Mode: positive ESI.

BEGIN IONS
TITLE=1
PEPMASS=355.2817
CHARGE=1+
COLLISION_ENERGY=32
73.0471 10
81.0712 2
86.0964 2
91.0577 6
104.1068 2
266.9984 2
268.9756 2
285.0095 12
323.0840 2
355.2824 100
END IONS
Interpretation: Reads as siloxane background ion. The spectrum may be mixed. It comes off at 15.7 min.

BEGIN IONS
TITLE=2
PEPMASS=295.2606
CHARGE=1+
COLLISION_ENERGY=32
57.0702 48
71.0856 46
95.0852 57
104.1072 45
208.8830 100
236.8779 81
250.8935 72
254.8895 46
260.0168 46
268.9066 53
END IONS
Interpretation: Reads as inorganic or metal-containing ion. A better scan would help confirm this. The spectrum may be mixed. It comes off at 15.7 min.

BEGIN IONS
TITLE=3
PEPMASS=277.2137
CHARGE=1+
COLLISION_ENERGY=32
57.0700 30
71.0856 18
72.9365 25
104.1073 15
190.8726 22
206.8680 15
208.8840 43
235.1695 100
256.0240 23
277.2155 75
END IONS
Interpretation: Small ions: 104.1073 C5H14NO+, 71.0856 C5H11+, 57.0700 C4H9+. The spectrum may be mixed. It comes off at 15.7 min.

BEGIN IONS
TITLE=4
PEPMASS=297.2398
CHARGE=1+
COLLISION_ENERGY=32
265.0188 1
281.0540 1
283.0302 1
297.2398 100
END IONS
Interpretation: Reads as siloxane background ion. A better scan would help confirm this. It comes off at 15.7 min.

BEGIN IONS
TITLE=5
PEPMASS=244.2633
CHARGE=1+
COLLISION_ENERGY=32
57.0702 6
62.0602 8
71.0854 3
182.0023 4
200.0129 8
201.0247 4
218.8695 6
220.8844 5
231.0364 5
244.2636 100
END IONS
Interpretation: C15H34NO+; most likely C15H33NO as [M+H]+. No structure assigned. It comes off at 15.7 min.

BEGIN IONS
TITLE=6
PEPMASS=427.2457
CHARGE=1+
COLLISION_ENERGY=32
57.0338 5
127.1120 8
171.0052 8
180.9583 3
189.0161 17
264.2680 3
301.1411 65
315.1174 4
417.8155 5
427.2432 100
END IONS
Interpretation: Ranked ion formulas (unconfirmed): C24H36NaO5+ 0.49. Small ions: 127.1120 C8H15O+, 57.0338 C3H5O+. It comes off at 15.7 min.

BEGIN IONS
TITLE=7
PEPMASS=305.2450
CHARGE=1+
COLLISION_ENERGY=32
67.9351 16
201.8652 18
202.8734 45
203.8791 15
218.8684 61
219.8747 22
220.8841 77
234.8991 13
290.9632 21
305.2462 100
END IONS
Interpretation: Ion formula C18H34NaO2+; adduct and structure open. This ion alone may not settle the call. Much of the strong signal is not assigned to this ion. The spectrum may be mixed. It comes off at 15.7 min.

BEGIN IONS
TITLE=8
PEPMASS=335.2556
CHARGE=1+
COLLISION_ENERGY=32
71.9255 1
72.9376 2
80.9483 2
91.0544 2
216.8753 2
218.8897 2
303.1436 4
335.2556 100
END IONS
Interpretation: Best ion formula, uncertain: C19H36NaO3+. This ion alone may not settle the call. The spectrum may be mixed. It comes off at 15.7 min.

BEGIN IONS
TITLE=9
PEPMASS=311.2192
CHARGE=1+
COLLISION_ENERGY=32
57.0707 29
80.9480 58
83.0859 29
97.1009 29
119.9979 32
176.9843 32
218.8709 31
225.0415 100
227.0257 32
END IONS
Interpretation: Best ion formula, uncertain: C16H32NaO4+. A better scan would help confirm this. The spectrum may be mixed. It comes off at 15.7 min.

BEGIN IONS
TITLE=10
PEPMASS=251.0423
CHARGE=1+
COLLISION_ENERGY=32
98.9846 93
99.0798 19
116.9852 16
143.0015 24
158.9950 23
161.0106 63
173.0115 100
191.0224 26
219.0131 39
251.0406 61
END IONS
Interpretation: Reads as metal adduct ion. The spectrum may be mixed. It comes off at 15.7 min.

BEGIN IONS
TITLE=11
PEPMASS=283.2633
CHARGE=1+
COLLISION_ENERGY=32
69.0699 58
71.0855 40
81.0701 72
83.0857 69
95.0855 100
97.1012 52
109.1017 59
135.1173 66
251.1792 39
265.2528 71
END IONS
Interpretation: C18H35O2+; most likely C18H34O2 as [M+H]+. No structure assigned. It comes off at 15.7 min.
Annotated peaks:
m/z 69.0699 C5H9+
m/z 71.0855 C5H11+
m/z 81.0701 C6H9+
m/z 83.0857 C6H11+
m/z 95.0855 C7H11+
m/z 97.1012 C7H13+
m/z 109.1017 C8H13+
m/z 135.1173 C10H15+
m/z 265.2528 C18H33O+ (H2O lost)

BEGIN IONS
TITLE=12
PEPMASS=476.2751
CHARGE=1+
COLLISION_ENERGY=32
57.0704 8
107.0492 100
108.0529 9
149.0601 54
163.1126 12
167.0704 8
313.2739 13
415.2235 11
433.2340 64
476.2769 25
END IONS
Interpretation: Likely the lipid LPE 16:0 (C21H44NO7P, [M+Na]+). It comes off at 15.7 min.
Annotated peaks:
m/z 57.0704 C4H9+
m/z 107.0492 C7H7O+
m/z 149.0601 C9H9O2+
m/z 163.1126 C11H15O+
m/z 167.0704 C9H11O3+
m/z 313.2739 C19H37O3+
m/z 415.2235 C19H37NaO6P+ (C2H7NO lost)
m/z 433.2340 C19H39NaO7P+ (C2H5N lost)
m/z 476.2769 precursor

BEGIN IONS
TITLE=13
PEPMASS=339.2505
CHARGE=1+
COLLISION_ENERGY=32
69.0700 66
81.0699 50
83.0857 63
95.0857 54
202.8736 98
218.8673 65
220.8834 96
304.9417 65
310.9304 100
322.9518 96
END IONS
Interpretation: Best ion formula, uncertain: C18H36NaO4+. This ion alone may not settle the call. The spectrum may be mixed. It comes off at 15.8 min.

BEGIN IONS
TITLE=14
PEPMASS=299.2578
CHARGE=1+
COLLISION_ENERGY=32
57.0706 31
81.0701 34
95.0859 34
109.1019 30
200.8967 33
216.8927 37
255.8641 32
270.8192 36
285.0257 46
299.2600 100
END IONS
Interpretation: Ion formula C18H35O3+; adduct and structure open. It comes off at 15.8 min.

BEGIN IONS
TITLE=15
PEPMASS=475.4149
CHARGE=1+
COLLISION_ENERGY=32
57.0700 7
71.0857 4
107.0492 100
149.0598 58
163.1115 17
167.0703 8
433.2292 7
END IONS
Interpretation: Likely octadecyl 3-(3-tert-butyl-4-hydroxyphenyl)propanoate, CCCCCCCCCCCCCCCCCCOC(=O)CCc1ccc(O)c(C(C)(C)C)c1 or a close isomer (C31H54O3, [M+H]+). It comes off at 15.8 min.
Annotated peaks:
m/z 57.0700 C4H9+
m/z 107.0492 C7H7O+
m/z 149.0598 C9H9O2+
m/z 163.1115 C11H15O+
m/z 167.0703 C9H11O3+
Candidates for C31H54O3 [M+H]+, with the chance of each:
octadecyl 3-(3-tert-butyl-4-hydroxyphenyl)propanoate, CCCCCCCCCCCCCCCCCCOC(=O)CCc1ccc(O)c(C(C)(C)C)c1 0.71
tetradecyl 3-(3,5-ditert-butyl-4-hydroxyphenyl)propanoate, CCCCCCCCCCCCCCOC(=O)CCc1cc(C(C)(C)C)c(O)c(C(C)(C)C)c1 0.04
something else 0.25

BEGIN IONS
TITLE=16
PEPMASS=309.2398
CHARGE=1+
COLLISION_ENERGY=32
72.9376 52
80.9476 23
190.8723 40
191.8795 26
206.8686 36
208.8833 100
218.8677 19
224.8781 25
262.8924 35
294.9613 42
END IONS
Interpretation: No annotation. The spectrum may be mixed. It comes off at 15.8 min.

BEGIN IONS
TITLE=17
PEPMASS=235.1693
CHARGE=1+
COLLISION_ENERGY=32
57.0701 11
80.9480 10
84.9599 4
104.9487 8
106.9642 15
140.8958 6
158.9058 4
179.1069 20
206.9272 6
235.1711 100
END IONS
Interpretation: Mass differences fit C4H8 to 179.1069. Small ions: 57.0701 C4H9+. The spectrum may be mixed. It comes off at 15.8 min.

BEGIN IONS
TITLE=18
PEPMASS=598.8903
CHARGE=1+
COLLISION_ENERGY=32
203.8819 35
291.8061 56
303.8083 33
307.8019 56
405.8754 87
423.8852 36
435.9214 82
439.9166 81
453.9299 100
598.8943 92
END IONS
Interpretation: Reads as inorganic or metal-containing ion. It comes off at 15.8 min.

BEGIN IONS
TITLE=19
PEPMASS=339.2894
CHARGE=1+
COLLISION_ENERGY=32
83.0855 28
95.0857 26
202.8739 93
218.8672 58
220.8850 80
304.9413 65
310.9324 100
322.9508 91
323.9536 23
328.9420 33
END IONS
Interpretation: Best ion formula, uncertain: C21H39O3+. Possibly formed in the source. Much of the strong signal is not assigned to this ion. The spectrum may be mixed. It comes off at 15.8 min.

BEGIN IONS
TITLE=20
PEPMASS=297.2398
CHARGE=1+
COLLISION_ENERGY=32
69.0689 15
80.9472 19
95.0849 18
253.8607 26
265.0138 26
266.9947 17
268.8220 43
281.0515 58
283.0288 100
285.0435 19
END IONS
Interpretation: Unassigned. The spectrum may be mixed. It comes off at 15.8 min.

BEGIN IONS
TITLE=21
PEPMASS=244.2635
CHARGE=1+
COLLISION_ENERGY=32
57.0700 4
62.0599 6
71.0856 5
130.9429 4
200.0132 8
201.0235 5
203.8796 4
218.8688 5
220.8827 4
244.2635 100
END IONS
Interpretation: C15H34NO+; most likely C15H33NO as [M+H]+. No structure assigned. It comes off at 15.8 min.

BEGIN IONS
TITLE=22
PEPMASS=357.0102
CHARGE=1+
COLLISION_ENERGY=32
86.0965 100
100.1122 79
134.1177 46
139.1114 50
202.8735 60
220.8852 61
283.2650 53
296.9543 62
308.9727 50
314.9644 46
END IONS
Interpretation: Reads as inorganic or metal-containing ion. It comes off at 15.8 min.

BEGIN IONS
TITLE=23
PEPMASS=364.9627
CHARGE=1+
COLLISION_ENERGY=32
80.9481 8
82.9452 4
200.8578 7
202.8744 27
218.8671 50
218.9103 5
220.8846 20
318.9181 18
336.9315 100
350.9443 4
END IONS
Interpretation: Reads as inorganic or metal-containing ion. The spectrum may be mixed. It comes off at 15.8 min.

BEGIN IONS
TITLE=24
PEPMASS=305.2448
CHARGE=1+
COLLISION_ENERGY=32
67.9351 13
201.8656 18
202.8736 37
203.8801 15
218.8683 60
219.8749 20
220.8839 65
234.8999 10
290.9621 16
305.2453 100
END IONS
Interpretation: Ion formula C18H34NaO2+; adduct and structure open. This ion alone may not settle the call. The spectrum may be mixed. It comes off at 15.8 min.

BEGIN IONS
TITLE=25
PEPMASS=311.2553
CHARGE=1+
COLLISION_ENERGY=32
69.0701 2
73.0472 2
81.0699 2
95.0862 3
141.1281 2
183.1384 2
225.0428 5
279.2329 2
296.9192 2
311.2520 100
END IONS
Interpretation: Small ions: 81.0699 C6H9+, 69.0701 C5H9+. It comes off at 15.8 min.

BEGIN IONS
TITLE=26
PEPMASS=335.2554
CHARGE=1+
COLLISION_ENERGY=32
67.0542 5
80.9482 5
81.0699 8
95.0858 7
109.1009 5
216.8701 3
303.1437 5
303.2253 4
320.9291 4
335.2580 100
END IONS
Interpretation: Best ion formula, uncertain: C21H35O3+. The spectrum may be mixed. It comes off at 15.8 min.

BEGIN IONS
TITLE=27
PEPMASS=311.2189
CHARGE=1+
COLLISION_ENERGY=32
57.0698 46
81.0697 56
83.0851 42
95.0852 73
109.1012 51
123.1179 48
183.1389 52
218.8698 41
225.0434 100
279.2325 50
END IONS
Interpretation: C16H32NaO4+; most likely C16H32O4 as [M+Na]+. No structure assigned. A better scan would help confirm this. The spectrum may be mixed. It comes off at 15.8 min.
Annotated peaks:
m/z 57.0698 C4H9+
m/z 81.0697 C6H9+
m/z 83.0851 C6H11+
m/z 95.0852 C7H11+
m/z 109.1012 C8H13+
m/z 123.1179 C9H15+
m/z 183.1389 C11H19O2+

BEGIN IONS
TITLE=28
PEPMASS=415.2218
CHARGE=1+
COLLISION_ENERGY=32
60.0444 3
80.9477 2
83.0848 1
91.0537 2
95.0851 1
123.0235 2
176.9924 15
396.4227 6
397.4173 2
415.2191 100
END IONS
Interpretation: Small ions: 95.0851 C7H11+, 60.0444 C2H6NO+. It comes off at 15.8 min.

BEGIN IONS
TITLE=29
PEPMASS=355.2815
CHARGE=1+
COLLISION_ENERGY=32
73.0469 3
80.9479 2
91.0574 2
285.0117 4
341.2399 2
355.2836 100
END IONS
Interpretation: Reads as siloxane background ion. It comes off at 15.8 min.

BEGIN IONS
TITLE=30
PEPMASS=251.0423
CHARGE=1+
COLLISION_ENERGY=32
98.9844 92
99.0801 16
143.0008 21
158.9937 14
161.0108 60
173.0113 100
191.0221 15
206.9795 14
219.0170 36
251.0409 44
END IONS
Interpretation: Reads as metal adduct ion. The spectrum may be mixed. It comes off at 15.8 min.

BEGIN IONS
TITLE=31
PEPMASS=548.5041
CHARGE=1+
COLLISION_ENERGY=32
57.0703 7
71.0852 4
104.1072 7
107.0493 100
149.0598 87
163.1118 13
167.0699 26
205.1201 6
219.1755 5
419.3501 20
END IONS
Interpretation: Likely Irganox 1076, CCCCCCCCCCCCCCCCCCOC(=O)CCc1cc(C(C)(C)C)c(O)c(C(C)(C)C)c1 or a close isomer (C35H62O3, [M+NH4]+). It comes off at 15.8 min.
Annotated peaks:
m/z 57.0703 C4H9+
m/z 71.0852 C5H11+
m/z 107.0493 C7H7O+
m/z 149.0598 C9H9O2+
m/z 163.1118 C11H15O+
m/z 167.0699 C9H11O3+
m/z 219.1755 C15H23O+
Candidates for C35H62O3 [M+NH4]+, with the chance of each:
Irganox 1076, CCCCCCCCCCCCCCCCCCOC(=O)CCc1cc(C(C)(C)C)c(O)c(C(C)(C)C)c1 0.82
something else 0.18

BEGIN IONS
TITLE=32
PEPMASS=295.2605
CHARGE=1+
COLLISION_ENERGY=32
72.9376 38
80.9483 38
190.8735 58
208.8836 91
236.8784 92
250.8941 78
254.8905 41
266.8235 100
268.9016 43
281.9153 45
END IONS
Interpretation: Reads as inorganic or metal-containing ion. The spectrum may be mixed. It comes off at 15.8 min.

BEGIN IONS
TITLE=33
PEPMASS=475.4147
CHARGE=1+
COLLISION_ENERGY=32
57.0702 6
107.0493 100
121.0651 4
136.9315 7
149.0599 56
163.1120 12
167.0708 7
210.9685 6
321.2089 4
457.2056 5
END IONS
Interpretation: Likely octadecyl 3-(3-tert-butyl-4-hydroxyphenyl)propanoate, CCCCCCCCCCCCCCCCCCOC(=O)CCc1ccc(O)c(C(C)(C)C)c1 or a close isomer (C31H54O3, [M+H]+). Likely class: Fatty Acyls. It comes off at 15.8 min.
Annotated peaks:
m/z 57.0702 C4H9+
m/z 107.0493 C7H7O+
m/z 149.0599 C9H9O2+
m/z 163.1120 C11H15O+
m/z 167.0708 C9H11O3+
Candidates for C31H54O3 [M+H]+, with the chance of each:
octadecyl 3-(3-tert-butyl-4-hydroxyphenyl)propanoate, CCCCCCCCCCCCCCCCCCOC(=O)CCc1ccc(O)c(C(C)(C)C)c1 0.71
tetradecyl 3-(3,5-ditert-butyl-4-hydroxyphenyl)propanoate, CCCCCCCCCCCCCCOC(=O)CCc1cc(C(C)(C)C)c(O)c(C(C)(C)C)c1 0.04
something else 0.25

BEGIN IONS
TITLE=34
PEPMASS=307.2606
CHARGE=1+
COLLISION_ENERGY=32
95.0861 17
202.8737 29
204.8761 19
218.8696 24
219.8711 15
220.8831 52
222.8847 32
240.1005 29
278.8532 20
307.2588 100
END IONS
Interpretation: Small ions: 95.0861 C7H11+. The spectrum may be mixed. It comes off at 15.8 min.

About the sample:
MS platform: Thermo Q Exactive HF-X Orbitrap
Run type: pooled QC
Run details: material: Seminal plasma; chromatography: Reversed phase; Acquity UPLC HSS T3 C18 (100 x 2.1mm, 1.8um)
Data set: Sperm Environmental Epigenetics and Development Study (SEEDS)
